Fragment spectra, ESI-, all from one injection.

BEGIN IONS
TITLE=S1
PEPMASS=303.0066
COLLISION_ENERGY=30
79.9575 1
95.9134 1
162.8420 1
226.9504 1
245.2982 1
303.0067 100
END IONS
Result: Likely inorganic or metal-containing ion. RT = 4.7 min

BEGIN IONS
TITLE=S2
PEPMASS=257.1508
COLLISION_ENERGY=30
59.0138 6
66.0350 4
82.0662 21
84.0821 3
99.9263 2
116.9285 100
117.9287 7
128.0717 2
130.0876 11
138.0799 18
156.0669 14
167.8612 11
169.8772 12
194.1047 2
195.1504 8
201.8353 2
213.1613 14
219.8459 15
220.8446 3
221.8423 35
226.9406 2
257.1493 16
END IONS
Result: Tentative composition C12H21N2O4-. Much of the strong signal is not assigned to this ion. The spectrum may be mixed. RT = 4.7 min

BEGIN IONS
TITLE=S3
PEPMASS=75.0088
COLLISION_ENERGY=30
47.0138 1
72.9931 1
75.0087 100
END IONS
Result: The ion is C2H3O3-. Possibly formed in the source. RT = 4.7 min

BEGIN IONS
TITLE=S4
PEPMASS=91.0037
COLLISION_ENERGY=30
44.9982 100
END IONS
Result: The ion is C2H3O4-. This scan alone may not settle the call. RT = 4.7 min.
Assigned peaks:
- 44.9982 = CHO2- loss of CH2O2

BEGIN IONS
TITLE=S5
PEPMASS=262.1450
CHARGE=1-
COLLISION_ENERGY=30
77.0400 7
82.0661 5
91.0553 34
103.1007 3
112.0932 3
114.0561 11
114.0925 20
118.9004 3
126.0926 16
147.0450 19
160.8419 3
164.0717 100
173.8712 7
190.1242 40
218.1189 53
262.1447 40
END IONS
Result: [M-H]- of C15H21NO3; probably Phe-C6:0, CCCCCC(=O)NC(Cc1ccccc1)C(=O)O or a near isomer. Likely class: Carboxylic acids and derivatives. The spectrum may be mixed. RT = 4.7 min.
Possible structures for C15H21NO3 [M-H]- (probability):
- Phe-C6:0, CCCCCC(=O)NC(Cc1ccccc1)C(=O)O, p=48%
- 2-(4-methylpentanoylamino)-3-phenylpropanoic acid, CC(C)CCC(=O)NC(Cc1ccccc1)C(=O)O, p=5%
- other, p=47%
Assigned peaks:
- 262.1447 = C15H20NO3- precursor
- 218.1189 = C13H16NO2- loss of C2H4O
- 190.1242 = C12H16NO- loss of C3H4O2
- 164.0717 = C9H10NO2- loss of C6H10O
- 147.0450 = C9H7O2-
- 126.0926 = C7H12NO-
- 114.0925 = C6H12NO-
- 114.0561 = C5H8NO2-
- 91.0553 = C7H7-
- 82.0661 = C5H8N-
- 77.0400 = C6H5-

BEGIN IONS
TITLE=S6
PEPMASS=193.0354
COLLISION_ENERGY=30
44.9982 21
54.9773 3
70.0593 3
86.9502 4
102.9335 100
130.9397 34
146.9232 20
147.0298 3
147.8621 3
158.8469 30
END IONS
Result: Tentative composition C6H9O7-. This spectrum alone may not be enough to confirm it. Much of the strong signal is not assigned to this ion. The spectrum may be mixed. RT = 4.7 min

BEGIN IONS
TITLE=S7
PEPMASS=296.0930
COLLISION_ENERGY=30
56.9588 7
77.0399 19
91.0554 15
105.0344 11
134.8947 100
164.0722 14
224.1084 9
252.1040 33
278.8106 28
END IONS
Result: Ion C17H14NO4-, likely [M-H]- of C17H15NO4; structure open. Much of the strong signal is not assigned to this ion. RT = 4.7 min

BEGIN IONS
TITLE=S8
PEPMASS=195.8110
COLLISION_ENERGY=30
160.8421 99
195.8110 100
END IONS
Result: Likely inorganic or metal-containing ion. This scan alone may not settle the call. RT = 4.8 min

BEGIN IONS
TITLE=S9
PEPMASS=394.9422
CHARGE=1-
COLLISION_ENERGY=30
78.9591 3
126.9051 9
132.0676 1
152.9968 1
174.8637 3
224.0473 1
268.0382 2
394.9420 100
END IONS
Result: Likely inorganic or metal-containing ion. RT = 4.8 min

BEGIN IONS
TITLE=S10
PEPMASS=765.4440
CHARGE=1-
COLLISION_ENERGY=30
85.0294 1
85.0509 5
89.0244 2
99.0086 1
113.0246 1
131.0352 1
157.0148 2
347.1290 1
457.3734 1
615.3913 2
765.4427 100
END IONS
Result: The ion is C41H65O13-. RT = 4.8 min.
Assigned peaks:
- 765.4427 = C41H65O13- precursor
- 615.3913 = C36H55O8-
- 347.1290 = C22H19O4-
- 157.0148 = C6H5O5-
- 131.0352 = C5H7O4-
- 113.0246 = C5H5O3-
- 99.0086 = C4H3O3-
- 89.0244 = C3H5O3-
- 85.0294 = C4H5O2-

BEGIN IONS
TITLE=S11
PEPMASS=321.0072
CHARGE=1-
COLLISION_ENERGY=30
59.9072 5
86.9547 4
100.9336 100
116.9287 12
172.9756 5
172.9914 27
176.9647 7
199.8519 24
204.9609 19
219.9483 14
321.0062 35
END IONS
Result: Likely inorganic or metal-containing ion. RT = 4.8 min

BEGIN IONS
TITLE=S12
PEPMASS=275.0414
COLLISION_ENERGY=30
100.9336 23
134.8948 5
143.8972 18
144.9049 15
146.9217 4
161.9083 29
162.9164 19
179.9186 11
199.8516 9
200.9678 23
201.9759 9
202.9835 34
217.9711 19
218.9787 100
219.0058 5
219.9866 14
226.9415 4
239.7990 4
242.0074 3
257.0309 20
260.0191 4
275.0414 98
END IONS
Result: Likely inorganic or metal-containing ion. RT = 4.8 min

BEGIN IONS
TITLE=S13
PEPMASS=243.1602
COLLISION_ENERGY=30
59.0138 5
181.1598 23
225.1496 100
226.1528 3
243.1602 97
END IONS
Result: [M-H]- of C13H24O4; probably Brassylic acid, O=C(O)CCCCCCCCCCCC(=O)O or a near isomer. Likely class: Fatty Acyls. RT = 4.8 min.
Possible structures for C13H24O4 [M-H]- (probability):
- Brassylic acid, O=C(O)CCCCCCCCCCCC(=O)O, p=86%
- other, p=14%
Assigned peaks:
- 243.1602 = C13H23O4- precursor
- 225.1496 = C13H21O3- loss of H2O
- 181.1598 = C12H21O- loss of CH2O3
- 59.0138 = C2H3O2-

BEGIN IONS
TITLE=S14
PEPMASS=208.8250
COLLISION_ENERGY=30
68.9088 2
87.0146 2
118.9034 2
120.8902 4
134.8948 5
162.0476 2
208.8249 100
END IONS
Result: Likely inorganic or metal-containing ion. This scan alone may not settle the call. RT = 4.8 min

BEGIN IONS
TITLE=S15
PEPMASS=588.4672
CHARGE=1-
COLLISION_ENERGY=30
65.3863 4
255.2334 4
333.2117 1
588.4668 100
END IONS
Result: Tentative composition C33H66NO5S-. RT = 4.8 min

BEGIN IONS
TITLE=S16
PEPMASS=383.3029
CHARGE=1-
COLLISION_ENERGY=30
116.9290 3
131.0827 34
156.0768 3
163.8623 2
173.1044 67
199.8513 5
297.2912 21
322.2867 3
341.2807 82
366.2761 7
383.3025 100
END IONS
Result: [M-H]- of C20H40N4O3; a weak lead is C14:0 N-Acyl Arginine, CCCCCCCCCCCCCC(=O)NC(CCCN=C(N)N)C(=O)O or something close to it. RT = 4.8 min.
Possible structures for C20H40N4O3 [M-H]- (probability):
- C14:0 N-Acyl Arginine, CCCCCCCCCCCCCC(=O)NC(CCCN=C(N)N)C(=O)O, p=17%
- 2-amino-5-[carbamimidoyl(tetradecanoyl)amino]pentanoic acid, CCCCCCCCCCCCCC(=O)N(CCCC(N)C(=O)O)C(=N)N, p=4%
- other, p=79%
Assigned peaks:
- 383.3025 = C20H39N4O3- precursor
- 366.2761 = C20H36N3O3- loss of NH3
- 341.2807 = C19H37N2O3- loss of CH2N2
- 322.2867 = C19H36N3O- loss of CH3NO2
- 297.2912 = C18H37N2O- loss of C2H2N2O2
- 173.1044 = C6H13N4O2-
- 131.0827 = C5H11N2O2-

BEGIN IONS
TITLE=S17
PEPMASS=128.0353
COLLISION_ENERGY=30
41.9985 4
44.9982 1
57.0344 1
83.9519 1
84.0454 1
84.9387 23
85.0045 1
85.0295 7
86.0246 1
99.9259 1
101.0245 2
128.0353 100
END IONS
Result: The ion is C5H6NO3-. RT = 4.8 min

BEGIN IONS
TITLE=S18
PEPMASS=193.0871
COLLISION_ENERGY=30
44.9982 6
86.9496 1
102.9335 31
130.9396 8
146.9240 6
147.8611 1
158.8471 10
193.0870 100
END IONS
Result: Likely inorganic or metal-containing ion. The spectrum may be mixed. RT = 4.9 min

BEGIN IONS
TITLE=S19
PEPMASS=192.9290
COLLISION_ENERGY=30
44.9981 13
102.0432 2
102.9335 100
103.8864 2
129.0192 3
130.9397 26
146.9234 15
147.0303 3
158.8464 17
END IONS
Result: Likely inorganic or metal-containing ion. The spectrum may be mixed. RT = 4.9 min

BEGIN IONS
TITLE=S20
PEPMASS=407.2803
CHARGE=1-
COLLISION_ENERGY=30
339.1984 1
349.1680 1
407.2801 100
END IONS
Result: Tentative composition C24H39O5-. This scan alone may not settle the call. RT = 4.9 min

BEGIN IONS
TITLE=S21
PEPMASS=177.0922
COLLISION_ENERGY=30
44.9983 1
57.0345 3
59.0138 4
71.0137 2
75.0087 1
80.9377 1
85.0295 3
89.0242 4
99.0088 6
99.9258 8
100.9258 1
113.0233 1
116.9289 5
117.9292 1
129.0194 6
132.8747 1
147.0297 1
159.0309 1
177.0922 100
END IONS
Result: Ion C11H13O2-, likely [M-H]- of C11H14O2; structure open. RT = 5.0 min

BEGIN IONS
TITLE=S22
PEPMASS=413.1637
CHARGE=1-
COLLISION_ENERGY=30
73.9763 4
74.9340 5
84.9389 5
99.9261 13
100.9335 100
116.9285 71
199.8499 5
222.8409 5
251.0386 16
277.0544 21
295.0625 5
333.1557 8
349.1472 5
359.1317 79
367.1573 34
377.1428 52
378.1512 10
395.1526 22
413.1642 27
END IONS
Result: Neutral losses: H2O to 395.1526, 2 H2O to 377.1428, CH2O2 to 367.1573, 3 H2O to 359.1317. RT = 5.0 min

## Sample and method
Species: Lacticaseibacillus casei
Mass spectrometer: Thermo Orbitrap Exploris 120
Study design: Evolved and wild-type Lacticaseibacillus casei were exposed to hydrogen peroxide oxidative stress for 2 hours. Untargeted metabolomics compared the metabolic pathways of the two strains in positive and negative ion modes.
Medium: MRS
Genotype: wild type
Material: bacterial cells
Dose: 1.5 mM
Treatment: hydrogen peroxide oxidative stress
Time: 2 hours
Method: negative ion mode, reversed phase
Project: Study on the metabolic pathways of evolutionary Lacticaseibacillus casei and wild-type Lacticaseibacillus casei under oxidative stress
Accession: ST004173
